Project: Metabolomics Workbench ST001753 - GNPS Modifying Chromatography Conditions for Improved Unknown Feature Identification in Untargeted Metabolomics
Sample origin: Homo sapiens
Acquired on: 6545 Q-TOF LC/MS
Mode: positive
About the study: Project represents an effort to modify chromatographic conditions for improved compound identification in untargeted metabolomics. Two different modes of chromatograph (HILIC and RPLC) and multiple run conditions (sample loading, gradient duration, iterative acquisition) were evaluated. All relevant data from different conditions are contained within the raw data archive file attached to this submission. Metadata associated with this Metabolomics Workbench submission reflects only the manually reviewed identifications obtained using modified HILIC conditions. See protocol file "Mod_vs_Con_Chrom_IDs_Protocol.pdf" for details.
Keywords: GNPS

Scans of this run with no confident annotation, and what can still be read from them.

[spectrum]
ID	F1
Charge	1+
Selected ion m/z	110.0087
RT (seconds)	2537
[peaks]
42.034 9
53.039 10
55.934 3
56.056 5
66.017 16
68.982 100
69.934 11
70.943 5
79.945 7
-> Reads as inorganic or metal-containing ion. Confidence 0.80.

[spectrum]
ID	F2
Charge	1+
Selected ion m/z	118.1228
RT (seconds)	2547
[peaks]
44.050 54 <C2H6N+ (loss of C4H10O)>
45.034 22 <C2H5O+ (loss of C4H11N)>
46.066 5 <C2H8N+ (loss of C4H8O)>
58.065 66 <C3H8N+ (loss of C3H8O)>
59.073 100
71.929 3
72.081 30 <C4H10N+ (loss of C2H6O)>
72.937 7
74.097 22 <C4H12N+ (loss of C2H4O)>
76.933 4
90.090 3
100.112 33 <C6H14N+ (loss of H2O)>
118.122 19 <C6H16NO+ precursor>
-> Likely N,N-Diethylethanolamine, CCN(CC)CCO (C6H15NO, [M+H]+). Confidence 0.80.
Ranked candidates for C6H15NO [M+H]+: 0.80 N,N-Diethylethanolamine, CCN(CC)CCO; 0.20 none of these

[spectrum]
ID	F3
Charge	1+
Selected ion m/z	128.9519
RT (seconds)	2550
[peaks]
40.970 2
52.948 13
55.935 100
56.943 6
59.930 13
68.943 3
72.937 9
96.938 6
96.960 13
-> Reads as inorganic or metal-containing ion. Confidence 0.80.

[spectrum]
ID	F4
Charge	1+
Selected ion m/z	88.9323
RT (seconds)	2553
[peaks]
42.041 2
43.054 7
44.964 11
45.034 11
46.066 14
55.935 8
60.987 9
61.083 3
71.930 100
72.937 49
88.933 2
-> Reads as inorganic or metal-containing ion. Confidence 0.80.

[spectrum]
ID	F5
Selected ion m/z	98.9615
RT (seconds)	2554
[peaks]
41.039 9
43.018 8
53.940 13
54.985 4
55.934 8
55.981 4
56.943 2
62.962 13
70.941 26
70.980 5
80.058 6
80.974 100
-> Reads as inorganic or metal-containing ion. Confidence 0.80.

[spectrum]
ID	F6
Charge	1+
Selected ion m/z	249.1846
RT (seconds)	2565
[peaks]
43.018 36 <C2H3O+>
57.070 73 <C4H9+ (loss of C12H16O2)>
137.059 18 <C8H9O2+ (loss of C8H16)>
158.867 2
193.121 100 <C12H17O2+ (loss of C4H8)>
249.184 46 <C16H25O2+ precursor>
-> Likely 3',5'-Bis(tert-butyl)-4'-hydroxyacetophenone, CC(=O)c1cc(C(C)(C)C)c(O)c(C(C)(C)C)c1 (C16H24O2, [M+H]+). Confidence 0.81.
Ranked candidates for C16H24O2 [M+H]+: 0.81 3',5'-Bis(tert-butyl)-4'-hydroxyacetophenone, CC(=O)c1cc(C(C)(C)C)c(O)c(C(C)(C)C)c1; 0.03 1-(2,3-ditert-butyl-4-hydroxyphenyl)ethanone, CC(=O)c1ccc(O)c(C(C)(C)C)c1C(C)(C)C; 0.16 none of these

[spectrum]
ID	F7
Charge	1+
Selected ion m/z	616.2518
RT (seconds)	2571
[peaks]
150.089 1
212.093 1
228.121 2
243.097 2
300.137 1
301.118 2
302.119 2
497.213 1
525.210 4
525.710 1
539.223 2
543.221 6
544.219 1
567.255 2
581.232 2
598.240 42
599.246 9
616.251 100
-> Precursor loses H2O to 598.240. Tentative formulas, best first: C33H37F3NO7+, score 0.48. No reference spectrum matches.

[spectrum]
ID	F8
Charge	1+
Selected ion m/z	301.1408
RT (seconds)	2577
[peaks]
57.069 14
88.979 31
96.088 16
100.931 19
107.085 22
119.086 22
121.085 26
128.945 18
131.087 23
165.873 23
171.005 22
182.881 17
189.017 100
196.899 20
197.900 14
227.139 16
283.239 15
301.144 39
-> Ion formula probably C16H22NaO4+.

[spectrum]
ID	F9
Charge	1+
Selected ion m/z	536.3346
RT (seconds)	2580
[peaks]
86.097 7 <C5H12N+>
104.107 78 <C5H14NO+>
166.064 2
166.088 2
184.073 60 <C5H15NO4P+>
258.109 2
281.049 3
500.312 9 <C26H47NO6P+ (loss of 2 H2O)>
501.316 3
518.323 100 <C26H49NO7P+ (loss of H2O)>
519.324 14
-> Likely formula C26H50NO8P ([M+H]+, ion C26H51NO8P+). Likely class: Glycerophospholipids. Confidence 0.80.

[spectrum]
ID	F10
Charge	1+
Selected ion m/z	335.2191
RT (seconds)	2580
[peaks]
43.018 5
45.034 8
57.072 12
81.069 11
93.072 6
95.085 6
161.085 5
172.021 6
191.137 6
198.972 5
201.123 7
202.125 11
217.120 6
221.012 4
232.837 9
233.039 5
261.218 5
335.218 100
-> Ion formula probably C18H32NaO4+.

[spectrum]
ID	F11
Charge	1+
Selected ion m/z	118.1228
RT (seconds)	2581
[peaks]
44.050 57 <C2H6N+ (loss of C4H10O)>
45.034 18 <C2H5O+ (loss of C4H11N)>
46.066 6 <C2H8N+ (loss of C4H8O)>
55.934 3
58.066 65 <C3H8N+ (loss of C3H8O)>
59.073 100
71.928 3
72.081 50 <C4H10N+ (loss of C2H6O)>
72.936 4
74.097 18 <C4H12N+ (loss of C2H4O)>
76.933 7
100.112 29 <C6H14N+ (loss of H2O)>
118.123 14 <C6H16NO+ precursor>
-> Likely N,N-Diethylethanolamine, CCN(CC)CCO (C6H15NO, [M+H]+). Likely class: Organonitrogen compounds. Confidence 0.80.
Ranked candidates for C6H15NO [M+H]+: 0.80 N,N-Diethylethanolamine, CCN(CC)CCO; 0.20 none of these

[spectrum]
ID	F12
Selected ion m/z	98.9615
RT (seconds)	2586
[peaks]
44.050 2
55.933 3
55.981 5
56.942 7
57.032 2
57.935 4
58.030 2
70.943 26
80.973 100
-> Reads as inorganic or metal-containing ion. Confidence 0.80.

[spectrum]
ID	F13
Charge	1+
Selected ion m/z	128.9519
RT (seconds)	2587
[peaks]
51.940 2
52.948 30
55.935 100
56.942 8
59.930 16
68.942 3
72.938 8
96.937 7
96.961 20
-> Reads as inorganic or metal-containing ion. Confidence 0.80.

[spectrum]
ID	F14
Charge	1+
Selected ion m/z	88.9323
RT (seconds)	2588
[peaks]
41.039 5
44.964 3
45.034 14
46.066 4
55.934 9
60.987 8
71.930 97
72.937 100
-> Reads as inorganic or metal-containing ion. Confidence 0.80.

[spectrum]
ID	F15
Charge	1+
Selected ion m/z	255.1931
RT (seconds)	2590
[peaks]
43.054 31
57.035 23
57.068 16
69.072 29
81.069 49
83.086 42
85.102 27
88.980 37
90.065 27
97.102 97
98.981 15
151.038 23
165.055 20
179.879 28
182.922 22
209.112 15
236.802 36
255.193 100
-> Ion formula C13H28NaO3+; adduct and structure open. This ion alone may not settle the call.

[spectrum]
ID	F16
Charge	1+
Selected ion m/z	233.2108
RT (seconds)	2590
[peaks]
43.054 19 <C3H7+ (loss of C10H22O3)>
45.034 100 <C2H5O+ (loss of C11H24O2)>
57.070 26 <C4H9+ (loss of C9H20O3)>
71.086 27 <C5H11+ (loss of C8H18O3)>
84.961 4
85.100 6 <C6H13+ (loss of C7H16O3)>
89.060 10
111.894 2
124.986 2
127.863 2
129.878 2
145.861 5
151.866 4
157.876 3
158.888 5
168.868 5
184.929 3
-> Likely 2-(2-nonoxyethoxy)ethanol, CCCCCCCCCOCCOCCO (C13H28O3, [M+H]+). Likely class: Organooxygen compounds. Confidence 0.70.
Ranked candidates for C13H28O3 [M+H]+: 0.70 2-(2-nonoxyethoxy)ethanol, CCCCCCCCCOCCOCCO; 0.30 none of these

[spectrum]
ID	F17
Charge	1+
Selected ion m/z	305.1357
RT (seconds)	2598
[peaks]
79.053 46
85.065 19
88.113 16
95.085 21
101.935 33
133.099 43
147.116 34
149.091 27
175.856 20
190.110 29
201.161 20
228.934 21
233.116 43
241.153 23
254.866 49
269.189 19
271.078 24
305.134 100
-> Ion formula probably C15H22NaO5+.

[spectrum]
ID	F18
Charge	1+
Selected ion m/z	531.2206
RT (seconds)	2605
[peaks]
309.182 5 <C19H26NaO2+>
355.186 25 <C20H28NaO4+ (loss of C6H8O6)>
356.189 3
485.214 2 <C25H34NaO8+ (loss of CH2O2)>
531.218 100 <C26H36NaO10+ precursor>
-> Likely formula C26H36O10 ([M+Na]+, ion C26H36NaO10+). Confidence 0.90.

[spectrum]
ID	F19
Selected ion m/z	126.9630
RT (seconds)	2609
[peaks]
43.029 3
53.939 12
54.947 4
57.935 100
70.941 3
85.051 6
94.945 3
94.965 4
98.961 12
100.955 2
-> Reads as inorganic or metal-containing ion. Confidence 0.80.

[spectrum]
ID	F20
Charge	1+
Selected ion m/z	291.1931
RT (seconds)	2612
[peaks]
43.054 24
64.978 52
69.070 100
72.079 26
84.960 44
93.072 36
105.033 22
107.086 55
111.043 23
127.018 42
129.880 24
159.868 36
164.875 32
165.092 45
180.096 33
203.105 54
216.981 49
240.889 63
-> Fragments with one fitting formula: 107.086 C8H11+, 69.070 C5H9+, 43.054 C3H7+. Formula: undetermined. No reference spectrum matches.

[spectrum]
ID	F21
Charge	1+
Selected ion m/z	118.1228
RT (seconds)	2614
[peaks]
44.050 53 <C2H6N+ (loss of C4H10O)>
45.034 21 <C2H5O+ (loss of C4H11N)>
46.065 5 <C2H8N+ (loss of C4H8O)>
58.065 58 <C3H8N+ (loss of C3H8O)>
59.073 100
61.928 3
71.929 2
72.081 43 <C4H10N+ (loss of C2H6O)>
72.934 5
73.937 2
74.097 19 <C4H12N+ (loss of C2H4O)>
76.933 3
100.112 34 <C6H14N+ (loss of H2O)>
118.122 17 <C6H16NO+ precursor>
-> Likely N,N-Diethylethanolamine, CCN(CC)CCO (C6H15NO, [M+H]+). Confidence 0.80.
Ranked candidates for C6H15NO [M+H]+: 0.80 N,N-Diethylethanolamine, CCN(CC)CCO; 0.20 none of these

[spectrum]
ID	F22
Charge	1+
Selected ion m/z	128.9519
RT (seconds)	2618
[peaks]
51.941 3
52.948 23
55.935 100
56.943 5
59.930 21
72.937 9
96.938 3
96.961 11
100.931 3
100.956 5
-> Reads as inorganic or metal-containing ion. Confidence 0.80.

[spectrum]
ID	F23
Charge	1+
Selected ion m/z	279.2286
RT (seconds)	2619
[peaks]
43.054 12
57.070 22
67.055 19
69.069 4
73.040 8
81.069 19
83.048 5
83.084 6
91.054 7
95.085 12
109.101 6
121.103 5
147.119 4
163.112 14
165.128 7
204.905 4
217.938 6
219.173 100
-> Ion formula probably C16H32NaO2+. This ion alone may not settle the call.

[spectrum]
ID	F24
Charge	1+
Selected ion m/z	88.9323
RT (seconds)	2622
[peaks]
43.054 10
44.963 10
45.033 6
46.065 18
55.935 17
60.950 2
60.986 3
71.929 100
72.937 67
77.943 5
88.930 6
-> Reads as inorganic or metal-containing ion. Confidence 0.80.

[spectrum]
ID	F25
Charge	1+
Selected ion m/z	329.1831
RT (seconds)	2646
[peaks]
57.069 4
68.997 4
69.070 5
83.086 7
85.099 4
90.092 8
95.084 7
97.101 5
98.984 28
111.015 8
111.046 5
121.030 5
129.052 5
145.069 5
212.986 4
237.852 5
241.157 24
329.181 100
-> Fragments with one fitting formula: 97.101 C7H13+, 83.086 C6H11+, 69.070 C5H9+. Formula: undetermined. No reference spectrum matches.
